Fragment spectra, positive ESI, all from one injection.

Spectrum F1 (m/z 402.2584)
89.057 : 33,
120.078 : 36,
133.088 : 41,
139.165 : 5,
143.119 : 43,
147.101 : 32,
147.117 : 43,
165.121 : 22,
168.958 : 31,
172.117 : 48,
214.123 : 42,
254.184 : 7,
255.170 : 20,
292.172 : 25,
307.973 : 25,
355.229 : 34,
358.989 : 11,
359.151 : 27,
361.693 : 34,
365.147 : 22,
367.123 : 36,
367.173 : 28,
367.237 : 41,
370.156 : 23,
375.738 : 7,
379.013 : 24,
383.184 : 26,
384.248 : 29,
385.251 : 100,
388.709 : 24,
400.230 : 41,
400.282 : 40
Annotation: Neutral losses: H2O to 384.248. Low-mass fragments fit 165.121 C6H17N2O3+. Formula: undetermined. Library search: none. It comes off at 2.8 min.

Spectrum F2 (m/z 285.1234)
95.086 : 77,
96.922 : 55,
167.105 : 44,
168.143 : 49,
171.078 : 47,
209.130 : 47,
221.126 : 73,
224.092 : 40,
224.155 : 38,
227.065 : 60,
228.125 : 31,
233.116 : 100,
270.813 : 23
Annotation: Candidate ion formulas, none certain: C16H17N2O3+ (64% of fragment height). Top candidate: [M+H]+ of C16H16N2O3. If C16H17N2O3+: fragments: 171.078 C12H11O+, 95.086 C7H11+. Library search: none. It comes off at 3.0 min.

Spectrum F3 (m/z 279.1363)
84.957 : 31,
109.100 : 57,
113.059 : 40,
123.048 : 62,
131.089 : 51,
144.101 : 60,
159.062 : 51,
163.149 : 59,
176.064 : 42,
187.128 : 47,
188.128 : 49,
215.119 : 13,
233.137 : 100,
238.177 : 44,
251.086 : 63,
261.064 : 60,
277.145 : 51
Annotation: Neutral losses: CH2O2 + H2O to 215.119. Formula: undetermined. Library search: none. It comes off at 3.1 min.

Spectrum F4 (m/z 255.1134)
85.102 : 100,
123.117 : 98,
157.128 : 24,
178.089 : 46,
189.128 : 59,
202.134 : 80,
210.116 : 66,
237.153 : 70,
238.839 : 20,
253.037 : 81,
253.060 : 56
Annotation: Low-mass fragments fit 123.117 C9H15+, 85.102 C6H13+. Formula: undetermined. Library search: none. It comes off at 3.2 min.

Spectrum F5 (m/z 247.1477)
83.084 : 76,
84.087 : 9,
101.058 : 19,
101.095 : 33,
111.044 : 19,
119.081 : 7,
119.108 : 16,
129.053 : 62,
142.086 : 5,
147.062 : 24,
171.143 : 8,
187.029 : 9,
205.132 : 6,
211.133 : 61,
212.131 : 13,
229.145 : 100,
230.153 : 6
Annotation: Low-mass fragments fit 119.108 C6H15O2+, 83.084 C6H11+. Formula: undetermined. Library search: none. It comes off at 3.3 min.

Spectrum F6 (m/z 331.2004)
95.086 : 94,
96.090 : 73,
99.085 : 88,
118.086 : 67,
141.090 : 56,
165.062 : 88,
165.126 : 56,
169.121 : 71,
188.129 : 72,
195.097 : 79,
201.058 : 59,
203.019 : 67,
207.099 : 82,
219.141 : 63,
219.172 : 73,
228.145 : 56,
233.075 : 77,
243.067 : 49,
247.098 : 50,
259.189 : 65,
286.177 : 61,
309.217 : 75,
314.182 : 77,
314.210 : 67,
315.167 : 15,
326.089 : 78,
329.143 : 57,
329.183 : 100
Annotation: Neutral losses: CH3NO to 286.177. Low-mass fragments fit 118.086 C5H12NO2+, 95.086 C7H11+. Formula: undetermined. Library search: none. It comes off at 3.4 min.

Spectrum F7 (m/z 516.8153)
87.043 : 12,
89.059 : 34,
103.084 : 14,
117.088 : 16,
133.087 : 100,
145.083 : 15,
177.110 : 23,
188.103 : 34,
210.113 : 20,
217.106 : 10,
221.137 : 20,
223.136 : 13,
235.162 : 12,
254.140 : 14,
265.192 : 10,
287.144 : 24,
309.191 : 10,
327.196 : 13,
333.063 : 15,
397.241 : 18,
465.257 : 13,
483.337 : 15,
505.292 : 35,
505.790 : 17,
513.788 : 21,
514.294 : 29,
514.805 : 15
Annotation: Low-mass fragments fit 89.059 C4H9O2+, 87.043 C4H7O2+. Possible markers: 89.059 (polyethylene glycol unit). Formula: undetermined. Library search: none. It comes off at 3.4 min.

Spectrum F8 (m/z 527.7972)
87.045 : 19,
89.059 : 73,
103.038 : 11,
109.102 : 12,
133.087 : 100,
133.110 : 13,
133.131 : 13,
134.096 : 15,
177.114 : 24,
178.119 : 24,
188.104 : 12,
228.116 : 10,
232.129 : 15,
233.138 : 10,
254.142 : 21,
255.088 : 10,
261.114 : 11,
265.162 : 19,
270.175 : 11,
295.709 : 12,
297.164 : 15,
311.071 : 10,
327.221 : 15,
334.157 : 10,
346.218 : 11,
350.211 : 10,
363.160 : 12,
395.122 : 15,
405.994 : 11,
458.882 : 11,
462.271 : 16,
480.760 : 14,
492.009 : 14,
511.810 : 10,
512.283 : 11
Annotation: Low-mass fragments fit 109.102 C8H13+, 103.038 C4H7O3+, 89.059 C4H9O2+, 87.045 C4H7O2+. Possible markers: 89.059 (polyethylene glycol unit). Formula: undetermined. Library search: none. It comes off at 3.5 min.

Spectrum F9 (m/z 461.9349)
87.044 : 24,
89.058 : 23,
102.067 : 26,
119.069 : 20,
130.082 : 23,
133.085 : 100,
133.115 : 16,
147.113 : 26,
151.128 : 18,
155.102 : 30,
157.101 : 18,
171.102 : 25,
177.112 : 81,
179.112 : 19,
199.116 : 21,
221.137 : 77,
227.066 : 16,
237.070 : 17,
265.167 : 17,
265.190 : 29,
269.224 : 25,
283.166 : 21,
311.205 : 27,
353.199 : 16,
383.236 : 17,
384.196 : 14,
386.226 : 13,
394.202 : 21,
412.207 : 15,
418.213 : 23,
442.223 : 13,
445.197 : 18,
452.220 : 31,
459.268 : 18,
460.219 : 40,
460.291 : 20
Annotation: Low-mass fragments fit 119.069 C5H11O3+, 89.058 C4H9O2+, 87.044 C4H7O2+. Possible markers: 89.058 (polyethylene glycol unit). Formula: undetermined. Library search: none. It comes off at 3.8 min.

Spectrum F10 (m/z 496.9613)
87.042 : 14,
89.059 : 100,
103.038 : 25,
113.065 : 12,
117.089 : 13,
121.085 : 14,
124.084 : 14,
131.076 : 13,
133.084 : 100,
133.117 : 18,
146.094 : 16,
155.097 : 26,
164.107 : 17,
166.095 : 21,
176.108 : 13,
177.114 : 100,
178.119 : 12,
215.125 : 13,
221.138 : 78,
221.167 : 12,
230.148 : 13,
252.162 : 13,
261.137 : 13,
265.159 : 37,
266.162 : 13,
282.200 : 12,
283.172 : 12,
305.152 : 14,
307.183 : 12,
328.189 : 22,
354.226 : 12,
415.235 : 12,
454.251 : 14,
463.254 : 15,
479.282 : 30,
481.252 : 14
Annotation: Low-mass fragments fit 121.085 C5H13O3+, 103.038 C4H7O3+, 89.059 C4H9O2+, 87.042 C4H7O2+. Possible markers: 89.059 (polyethylene glycol unit). Formula: undetermined. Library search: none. It comes off at 3.8 min.

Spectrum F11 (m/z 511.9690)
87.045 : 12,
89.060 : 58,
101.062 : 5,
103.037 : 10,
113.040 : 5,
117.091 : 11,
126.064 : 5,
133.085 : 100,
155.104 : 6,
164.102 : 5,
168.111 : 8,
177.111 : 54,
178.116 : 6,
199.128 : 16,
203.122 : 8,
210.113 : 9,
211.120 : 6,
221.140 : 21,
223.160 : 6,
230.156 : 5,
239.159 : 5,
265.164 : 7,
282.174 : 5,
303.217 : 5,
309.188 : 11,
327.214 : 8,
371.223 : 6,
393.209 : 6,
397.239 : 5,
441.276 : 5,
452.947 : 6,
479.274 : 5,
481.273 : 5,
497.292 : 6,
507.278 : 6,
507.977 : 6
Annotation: Low-mass fragments fit 89.060 C4H9O2+, 87.045 C4H7O2+. Possible markers: 89.060 (polyethylene glycol unit). Formula: undetermined. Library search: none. It comes off at 3.8 min.

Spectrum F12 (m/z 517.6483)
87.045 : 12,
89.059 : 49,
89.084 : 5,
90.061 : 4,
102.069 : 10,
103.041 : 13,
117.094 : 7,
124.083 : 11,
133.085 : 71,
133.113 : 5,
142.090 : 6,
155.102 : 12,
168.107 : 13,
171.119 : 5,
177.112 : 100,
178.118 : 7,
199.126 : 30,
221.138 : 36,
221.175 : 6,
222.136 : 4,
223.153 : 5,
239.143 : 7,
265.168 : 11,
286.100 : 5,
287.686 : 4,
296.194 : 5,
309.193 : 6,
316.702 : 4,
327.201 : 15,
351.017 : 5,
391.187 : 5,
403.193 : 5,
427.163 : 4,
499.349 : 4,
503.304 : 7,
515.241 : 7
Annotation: Low-mass fragments fit 89.059 C4H9O2+, 87.045 C4H7O2+. Possible markers: 89.059 (polyethylene glycol unit). Formula: undetermined. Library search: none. It comes off at 3.8 min.

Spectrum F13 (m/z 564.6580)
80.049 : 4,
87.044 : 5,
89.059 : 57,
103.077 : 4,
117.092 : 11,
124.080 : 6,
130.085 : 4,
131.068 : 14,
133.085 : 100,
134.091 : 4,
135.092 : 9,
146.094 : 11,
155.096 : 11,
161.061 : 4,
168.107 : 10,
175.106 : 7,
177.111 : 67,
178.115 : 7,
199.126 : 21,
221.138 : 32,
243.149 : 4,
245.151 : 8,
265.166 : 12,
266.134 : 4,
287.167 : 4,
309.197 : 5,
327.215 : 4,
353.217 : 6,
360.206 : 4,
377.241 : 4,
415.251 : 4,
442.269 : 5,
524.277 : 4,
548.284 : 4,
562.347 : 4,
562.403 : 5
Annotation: Low-mass fragments fit 89.059 C4H9O2+, 87.044 C4H7O2+. Possible markers: 89.059 (polyethylene glycol unit). Formula: undetermined. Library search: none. It comes off at 3.9 min.

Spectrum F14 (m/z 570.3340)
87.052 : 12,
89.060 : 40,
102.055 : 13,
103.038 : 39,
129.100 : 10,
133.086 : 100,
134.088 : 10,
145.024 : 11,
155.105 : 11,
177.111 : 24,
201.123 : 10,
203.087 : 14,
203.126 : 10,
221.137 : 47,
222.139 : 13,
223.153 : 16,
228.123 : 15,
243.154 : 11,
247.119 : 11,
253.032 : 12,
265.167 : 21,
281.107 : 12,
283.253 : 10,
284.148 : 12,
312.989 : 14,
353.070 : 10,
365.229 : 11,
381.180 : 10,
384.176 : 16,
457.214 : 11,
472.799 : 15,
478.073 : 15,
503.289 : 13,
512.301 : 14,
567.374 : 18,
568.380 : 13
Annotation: Low-mass fragments fit 103.038 C4H7O3+, 102.055 C4H8NO2+, 89.060 C4H9O2+. Possible markers: 89.060 (polyethylene glycol unit). Formula: undetermined. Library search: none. It comes off at 3.9 min.

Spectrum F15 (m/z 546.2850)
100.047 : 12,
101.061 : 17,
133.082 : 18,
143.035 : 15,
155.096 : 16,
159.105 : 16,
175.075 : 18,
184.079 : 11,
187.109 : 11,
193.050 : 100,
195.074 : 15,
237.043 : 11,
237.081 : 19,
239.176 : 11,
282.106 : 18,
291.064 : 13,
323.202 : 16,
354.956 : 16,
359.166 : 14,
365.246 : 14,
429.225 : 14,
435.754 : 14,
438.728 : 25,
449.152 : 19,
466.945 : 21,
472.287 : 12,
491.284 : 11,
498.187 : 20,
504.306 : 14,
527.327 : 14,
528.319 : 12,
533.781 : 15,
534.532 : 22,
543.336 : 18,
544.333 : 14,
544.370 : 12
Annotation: Neutral losses: C2H2O3 to 472.287. Candidate ion formulas, none certain: C33H40NO6+ (52% of fragment height). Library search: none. It comes off at 4.0 min.

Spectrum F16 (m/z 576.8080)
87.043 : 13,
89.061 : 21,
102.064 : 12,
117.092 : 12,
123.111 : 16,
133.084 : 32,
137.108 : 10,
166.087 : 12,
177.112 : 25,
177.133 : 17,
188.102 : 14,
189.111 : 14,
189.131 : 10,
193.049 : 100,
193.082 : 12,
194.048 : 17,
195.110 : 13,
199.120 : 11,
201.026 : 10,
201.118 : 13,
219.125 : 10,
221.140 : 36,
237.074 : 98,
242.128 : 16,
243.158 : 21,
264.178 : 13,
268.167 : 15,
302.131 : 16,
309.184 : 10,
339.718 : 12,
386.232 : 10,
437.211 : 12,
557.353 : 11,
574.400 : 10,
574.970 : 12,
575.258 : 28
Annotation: Low-mass fragments fit 137.108 C8H13N2+, 89.061 C4H9O2+, 87.043 C4H7O2+. Possible markers: 89.061 (polyethylene glycol unit). Formula: undetermined. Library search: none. It comes off at 4.0 min.

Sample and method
Sample origin: Homo sapiens
MS platform: maXis
Preparation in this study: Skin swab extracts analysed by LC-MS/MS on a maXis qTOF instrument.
Material: skin swab extract
Title: skin swabs
Keywords: skin swabs, lesions
